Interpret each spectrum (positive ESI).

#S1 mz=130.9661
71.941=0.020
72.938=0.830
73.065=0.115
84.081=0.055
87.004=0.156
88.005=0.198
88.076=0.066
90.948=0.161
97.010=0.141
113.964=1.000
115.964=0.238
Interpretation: Reads as iron adduct ion (FeC2H5NO2+). (p = 0.97). It comes off at 14.9 min.

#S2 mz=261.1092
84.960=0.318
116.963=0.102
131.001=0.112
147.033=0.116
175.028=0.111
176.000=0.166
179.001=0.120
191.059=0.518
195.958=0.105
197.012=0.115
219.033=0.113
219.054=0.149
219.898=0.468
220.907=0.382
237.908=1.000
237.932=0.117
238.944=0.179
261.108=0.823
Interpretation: Ion formula C13H18NaO4+; adduct and structure open. This ion alone may not settle the call. Some main peaks are unassigned, so the spectrum may be mixed. It comes off at 14.9 min.

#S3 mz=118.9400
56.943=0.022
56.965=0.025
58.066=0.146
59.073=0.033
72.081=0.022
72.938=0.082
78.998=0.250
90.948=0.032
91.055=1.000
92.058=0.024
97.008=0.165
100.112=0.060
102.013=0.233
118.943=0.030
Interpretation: Unknown. It comes off at 14.9 min.

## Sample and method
Listed for the study as a whole: Bacteria, Fungi
Mass spectrometer: Q Exactive Plus
Sample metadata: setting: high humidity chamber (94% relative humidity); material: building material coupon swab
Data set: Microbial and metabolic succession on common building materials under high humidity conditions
